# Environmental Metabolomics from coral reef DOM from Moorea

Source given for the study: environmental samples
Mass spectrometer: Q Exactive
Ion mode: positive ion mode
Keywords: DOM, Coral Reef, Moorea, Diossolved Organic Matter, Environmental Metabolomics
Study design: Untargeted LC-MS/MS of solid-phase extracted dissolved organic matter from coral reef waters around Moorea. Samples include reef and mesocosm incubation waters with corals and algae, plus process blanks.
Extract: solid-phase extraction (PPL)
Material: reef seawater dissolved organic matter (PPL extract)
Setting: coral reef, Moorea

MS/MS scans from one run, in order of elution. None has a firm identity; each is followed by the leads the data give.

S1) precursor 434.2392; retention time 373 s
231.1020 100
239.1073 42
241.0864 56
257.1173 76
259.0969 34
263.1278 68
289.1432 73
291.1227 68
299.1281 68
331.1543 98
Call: Ion formula probably C20H36NO9+.
Peak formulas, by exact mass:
  m/z 231.1020 C14H15O3+
  m/z 289.1432 C17H21O4+
  m/z 331.1543 C19H23O5+

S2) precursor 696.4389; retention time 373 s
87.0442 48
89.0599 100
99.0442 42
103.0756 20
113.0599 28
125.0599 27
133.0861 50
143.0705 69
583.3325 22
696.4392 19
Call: Ion formula probably C30H66NO16+. Another ion of the same compound would help confirm this.
Peak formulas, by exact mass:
  m/z 87.0442 C4H7O2+
  m/z 89.0599 C4H9O2+
  m/z 99.0442 C5H7O2+
  m/z 103.0756 C5H11O2+
  m/z 113.0599 C6H9O2+
  m/z 125.0599 C7H9O2+
  m/z 133.0861 C6H13O3+
  m/z 143.0705 C7H11O3+
  m/z 583.3325 C27H51O13+
  m/z 696.4392 precursor

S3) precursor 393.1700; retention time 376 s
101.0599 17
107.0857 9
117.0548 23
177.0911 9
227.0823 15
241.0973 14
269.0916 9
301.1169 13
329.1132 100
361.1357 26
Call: Fragments with one fitting formula: 117.0548 C5H9O3+, 107.0857 C8H11+, 101.0599 C5H9O2+. No confident formula. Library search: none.

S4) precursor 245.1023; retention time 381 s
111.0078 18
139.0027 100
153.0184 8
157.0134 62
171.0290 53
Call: C11H17O6+; most likely C11H16O6 as [M+H]+. No structure assigned.
Peak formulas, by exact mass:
  m/z 111.0078 C5H3O3+
  m/z 157.0134 C6H5O5+ loss of C5H12O
  m/z 171.0290 C7H7O5+ loss of C4H10O

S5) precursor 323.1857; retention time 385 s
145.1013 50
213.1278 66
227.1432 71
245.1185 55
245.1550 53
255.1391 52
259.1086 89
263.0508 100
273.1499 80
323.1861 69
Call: Ion formula probably C18H27O5+.
Peak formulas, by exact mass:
  m/z 213.1278 C15H17O+
  m/z 227.1432 C16H19O+ loss of C2H8O4
  m/z 245.1185 C15H17O3+ loss of C3H10O2
  m/z 255.1391 C17H19O2+ loss of CH8O3
  m/z 323.1861 precursor

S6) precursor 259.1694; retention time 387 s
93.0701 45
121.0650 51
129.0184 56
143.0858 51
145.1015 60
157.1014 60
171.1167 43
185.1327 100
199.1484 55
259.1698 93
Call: Ion formula probably C17H23O2+. The call may need more than this one scan.
Peak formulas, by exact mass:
  m/z 93.0701 C7H9+
  m/z 121.0650 C8H9O+
  m/z 143.0858 C11H11+
  m/z 157.1014 C12H13+
  m/z 171.1167 C13H15+ loss of C4H8O2
  m/z 185.1327 C14H17+ loss of C3H6O2
  m/z 199.1484 C15H19+ loss of C2H4O2
  m/z 259.1698 precursor

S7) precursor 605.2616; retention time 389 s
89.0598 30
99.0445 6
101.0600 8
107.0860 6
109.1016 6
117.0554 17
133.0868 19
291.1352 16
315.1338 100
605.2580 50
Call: Fragments with one fitting formula: 109.1016 C8H13+, 107.0860 C8H11+, 101.0600 C5H9O2+, 99.0445 C5H7O2+, 89.0598 C4H9O2+. Often a marker: 89.0598 (polyethylene glycol unit); isomers are possible. No confident formula. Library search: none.

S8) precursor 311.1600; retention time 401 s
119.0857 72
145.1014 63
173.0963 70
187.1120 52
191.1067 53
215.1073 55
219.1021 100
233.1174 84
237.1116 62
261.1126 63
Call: Fragments with one fitting formula: 119.0857 C9H11+. Formula candidates: C15H23N2O5+ 0.17. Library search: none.

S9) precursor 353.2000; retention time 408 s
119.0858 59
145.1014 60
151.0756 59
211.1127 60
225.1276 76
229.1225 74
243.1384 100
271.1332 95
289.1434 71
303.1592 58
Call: C15H30NO8+; most likely C15H26O8 as [M+NH4]+. No structure assigned. The selected precursor is its M+1 isotope peak.

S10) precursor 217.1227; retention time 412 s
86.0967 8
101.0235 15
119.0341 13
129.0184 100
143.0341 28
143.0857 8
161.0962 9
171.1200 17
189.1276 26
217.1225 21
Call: Ion formula probably C14H17O2+. Some main peaks are unassigned, so the spectrum may be mixed.

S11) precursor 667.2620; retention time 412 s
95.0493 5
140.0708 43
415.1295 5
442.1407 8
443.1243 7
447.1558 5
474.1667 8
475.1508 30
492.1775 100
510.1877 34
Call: Fragments with one fitting formula: 140.0708 C7H10NO2+, 95.0493 C6H7O+. Formula candidates: C33H39N4O11+ 0.39. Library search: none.

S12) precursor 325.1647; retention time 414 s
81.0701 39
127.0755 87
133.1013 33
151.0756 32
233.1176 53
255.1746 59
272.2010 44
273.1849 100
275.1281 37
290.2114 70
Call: Composition C17H25O6+; not identified further. This scan alone may not settle the call.
Peak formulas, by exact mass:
  m/z 81.0701 C6H9+
  m/z 127.0755 C7H11O2+
  m/z 133.1013 C10H13+
  m/z 151.0756 C9H11O2+
  m/z 233.1176 C14H17O3+ loss of C3H8O3
  m/z 275.1281 C16H19O4+ loss of CH6O2

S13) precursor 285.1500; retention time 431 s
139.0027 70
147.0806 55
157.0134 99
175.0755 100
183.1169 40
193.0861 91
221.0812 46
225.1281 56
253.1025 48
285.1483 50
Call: Ion formula probably C18H21O3+.
Peak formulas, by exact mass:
  m/z 147.0806 C10H11O+
  m/z 175.0755 C11H11O2+
  m/z 183.1169 C14H15+
  m/z 193.0861 C11H13O3+ loss of C7H8
  m/z 225.1281 C16H17O+ loss of C2H4O2
  m/z 285.1483 precursor

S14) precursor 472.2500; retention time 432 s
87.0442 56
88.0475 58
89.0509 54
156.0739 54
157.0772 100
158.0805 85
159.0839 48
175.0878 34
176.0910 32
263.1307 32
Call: Fragments with one fitting formula: 87.0442 C4H7O2+. No confident formula. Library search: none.

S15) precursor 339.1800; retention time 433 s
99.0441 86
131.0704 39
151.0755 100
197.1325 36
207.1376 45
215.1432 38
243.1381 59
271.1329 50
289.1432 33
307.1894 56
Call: C18H27O6+; most likely C18H26O6 as [M+H]+. No structure assigned.
Peak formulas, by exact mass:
  m/z 99.0441 C5H7O2+
  m/z 131.0704 C6H11O3+
  m/z 151.0755 C9H11O2+
  m/z 197.1325 C15H17+
  m/z 207.1376 C13H19O2+
  m/z 215.1432 C15H19O+
  m/z 243.1381 C16H19O2+ loss of C2H8O4
  m/z 271.1329 C17H19O3+ loss of CH8O3
  m/z 289.1432 C17H21O4+ loss of CH6O2

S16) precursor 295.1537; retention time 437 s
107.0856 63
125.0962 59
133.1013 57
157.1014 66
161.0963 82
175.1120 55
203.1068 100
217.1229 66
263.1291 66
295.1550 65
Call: Ion formula probably C16H23O5+. This scan alone may not settle the call.
Peak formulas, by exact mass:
  m/z 107.0856 C8H11+
  m/z 125.0962 C8H13O+
  m/z 133.1013 C10H13+
  m/z 157.1014 C12H13+
  m/z 161.0963 C11H13O+
  m/z 175.1120 C12H15O+
  m/z 203.1068 C13H15O2+ loss of C3H8O3
  m/z 217.1229 C14H17O2+ loss of C2H6O3
  m/z 263.1291 C15H19O4+ loss of CH4O
  m/z 295.1550 precursor

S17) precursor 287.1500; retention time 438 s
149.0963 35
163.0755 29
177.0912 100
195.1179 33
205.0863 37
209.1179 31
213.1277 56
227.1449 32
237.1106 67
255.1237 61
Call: Ion formula probably C14H23O6+. Another ion of the same compound would help confirm this.
Peak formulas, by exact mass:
  m/z 149.0963 C10H13O+
  m/z 177.0912 C11H13O2+
  m/z 205.0863 C12H13O3+ loss of C2H10O3
  m/z 209.1179 C12H17O3+ loss of C2H6O3
  m/z 255.1237 C13H19O5+ loss of CH4O

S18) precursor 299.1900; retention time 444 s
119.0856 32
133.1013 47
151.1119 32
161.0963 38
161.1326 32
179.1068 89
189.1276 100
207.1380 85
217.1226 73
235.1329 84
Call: Fragments with one fitting formula: 161.1326 C12H17+, 151.1119 C10H15O+, 133.1013 C10H13+, 119.0856 C9H11+. No confident formula. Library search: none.

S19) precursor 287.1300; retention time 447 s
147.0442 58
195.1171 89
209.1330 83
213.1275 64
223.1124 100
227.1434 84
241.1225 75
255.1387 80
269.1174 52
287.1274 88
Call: No confident formula. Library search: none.

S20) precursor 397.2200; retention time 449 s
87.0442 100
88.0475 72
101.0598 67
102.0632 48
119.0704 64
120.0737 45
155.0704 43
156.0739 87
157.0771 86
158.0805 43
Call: Fragments with one fitting formula: 155.0704 C8H11O3+, 119.0704 C5H11O3+, 101.0598 C5H9O2+, 87.0442 C4H7O2+. No confident formula. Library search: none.

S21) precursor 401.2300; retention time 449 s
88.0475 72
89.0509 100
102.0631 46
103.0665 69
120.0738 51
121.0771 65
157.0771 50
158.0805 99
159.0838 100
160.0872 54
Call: Fragments with one fitting formula: 160.0872 C9H10N3+. No confident formula. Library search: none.

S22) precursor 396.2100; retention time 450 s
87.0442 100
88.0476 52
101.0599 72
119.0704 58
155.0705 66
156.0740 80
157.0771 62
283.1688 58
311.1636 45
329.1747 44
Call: Fragments with one fitting formula: 155.0705 C8H11O3+, 119.0704 C5H11O3+, 101.0599 C5H9O2+, 87.0442 C4H7O2+. No confident formula. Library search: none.

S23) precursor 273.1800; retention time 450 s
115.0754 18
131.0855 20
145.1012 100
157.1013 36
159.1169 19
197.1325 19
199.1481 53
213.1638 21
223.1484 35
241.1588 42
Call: Fragments with one fitting formula: 115.0754 C6H11O2+. No confident formula. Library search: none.

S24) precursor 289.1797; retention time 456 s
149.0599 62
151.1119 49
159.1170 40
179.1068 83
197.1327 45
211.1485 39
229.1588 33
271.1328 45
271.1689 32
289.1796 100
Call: Ion formula probably C18H25O3+.
Peak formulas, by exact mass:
  m/z 149.0599 C9H9O2+
  m/z 151.1119 C10H15O+
  m/z 159.1170 C12H15+
  m/z 179.1068 C11H15O2+
  m/z 197.1327 C15H17+ loss of C3H8O3
  m/z 211.1485 C16H19+ loss of C2H6O3
  m/z 229.1588 C16H21O+ loss of C2H4O2
  m/z 271.1689 C18H23O2+ loss of H2O
  m/z 289.1796 precursor

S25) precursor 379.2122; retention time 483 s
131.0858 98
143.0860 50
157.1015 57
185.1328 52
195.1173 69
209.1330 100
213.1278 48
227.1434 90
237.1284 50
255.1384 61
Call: Composition C21H31O6+; not identified further.
Peak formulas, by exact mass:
  m/z 143.0860 C11H11+
  m/z 157.1015 C12H13+
  m/z 185.1328 C14H17+
  m/z 195.1173 C15H15+
  m/z 213.1278 C15H17O+
  m/z 227.1434 C16H19O+

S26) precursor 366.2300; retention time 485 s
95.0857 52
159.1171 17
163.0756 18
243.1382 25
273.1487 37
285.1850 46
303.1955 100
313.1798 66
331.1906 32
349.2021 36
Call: Fragments with one fitting formula: 159.1171 C12H15+, 95.0857 C7H11+. No confident formula. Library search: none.

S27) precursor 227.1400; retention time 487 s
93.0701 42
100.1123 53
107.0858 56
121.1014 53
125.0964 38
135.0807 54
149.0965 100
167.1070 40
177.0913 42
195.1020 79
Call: Fragments with one fitting formula: 167.1070 C10H15O2+, 149.0965 C10H13O+, 135.0807 C9H11O+, 125.0964 C8H13O+, 121.1014 C9H13+, 107.0858 C8H11+, 100.1123 C6H14N+, 93.0701 C7H9+. No confident formula. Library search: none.

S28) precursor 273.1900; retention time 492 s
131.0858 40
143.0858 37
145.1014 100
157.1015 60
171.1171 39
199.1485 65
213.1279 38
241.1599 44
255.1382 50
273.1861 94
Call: No confident formula. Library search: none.

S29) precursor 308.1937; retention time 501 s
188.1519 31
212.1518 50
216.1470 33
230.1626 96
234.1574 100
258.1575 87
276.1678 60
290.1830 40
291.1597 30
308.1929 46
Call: Ion formula probably C18H27O4+. The selected precursor is its M+1 isotope peak.

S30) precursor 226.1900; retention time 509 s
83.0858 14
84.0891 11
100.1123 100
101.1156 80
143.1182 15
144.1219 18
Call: Fragments with one fitting formula: 143.1182 C7H15N2O+, 100.1123 C6H14N+, 83.0858 C6H11+. No confident formula. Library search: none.
